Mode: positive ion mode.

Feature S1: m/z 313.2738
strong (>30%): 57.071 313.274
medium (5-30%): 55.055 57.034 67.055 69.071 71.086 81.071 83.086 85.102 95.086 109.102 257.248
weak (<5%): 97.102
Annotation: Probably MG 16:0, C19H38O4, as [M+H-H2O]+. (p = 0.84). Collision energy 27.5.
Peaks:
  55.055 C4H7+
  57.034 C3H5O+
  57.071 C4H9+
  67.055 C5H7+
  69.071 C5H9+
  71.086 C5H11+
  81.071 C6H9+
  83.086 C6H11+
  85.102 C6H13+
  95.086 C7H11+
  97.102 C7H13+
  109.102 C8H13+
  257.248 C16H33O2+ (C3H4O lost)
  313.274 C19H37O3+ (precursor)

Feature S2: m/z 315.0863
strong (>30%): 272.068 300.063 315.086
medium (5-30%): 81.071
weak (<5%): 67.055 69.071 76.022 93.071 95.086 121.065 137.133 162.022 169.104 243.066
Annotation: [M+H]+ of C17H14O6; best candidate, uncertain: Pilloin, COc1cc(O)c2c(=O)cc(-c3ccc(OC)c(O)c3)oc2c1. Class: Flavonoids. (p = 0.66). Collision energy 27.5.
Structure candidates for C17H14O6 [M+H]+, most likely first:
  Pilloin, COc1cc(O)c2c(=O)cc(-c3ccc(OC)c(O)c3)oc2c1 66%
  Velutin, COc1cc(O)c2c(=O)cc(-c3ccc(O)c(OC)c3)oc2c1 8%
  other 26%
Peaks:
  69.071 C5H9+
  81.071 C6H9+
  121.065 C8H9O+
  272.068 C15H12O5+•
  300.063 C16H12O6+•
  315.086 C17H15O6+ (precursor)

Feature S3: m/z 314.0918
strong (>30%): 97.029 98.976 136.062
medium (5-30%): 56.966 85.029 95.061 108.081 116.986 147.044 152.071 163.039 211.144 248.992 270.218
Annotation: Best ion formula, uncertain: C11H16N5O4S+. (p = 0.57). Collision energy 27.5.
Structure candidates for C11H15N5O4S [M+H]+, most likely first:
  5'-Deoxy-5'-(methylsulfinyl)adenosine, C[S+]([O-])CC1OC(n2cnc3c(N)ncnc32)C(O)C1O 19%
  COC1C(OS)C(CO)OC1n1cnc2c(N)ncnc21 6%
  CSC1(n2cnc3c(N)ncnc32)OC(CO)C(O)C1O 4%
  Nc1ncnc2c1ncn2C1OC(CO)C(O)C1OCS 4%
  COC1C(COS)OC(n2cnc3c(N)ncnc32)C1O 3%
  other 64%
Peaks:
  85.029 C4H5O2+
  95.061 C5H7N2+
  97.029 C5H5O2+
  108.081 C7H10N+
  136.062 C5H6N5+
  152.071 C8H10NO2+

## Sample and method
Study organism: Biancaea decapetala
Acquired on: Q Exactive
Dataset: Reference metabolome of Biancaea decapetala, several tissues, redundant spectra removed
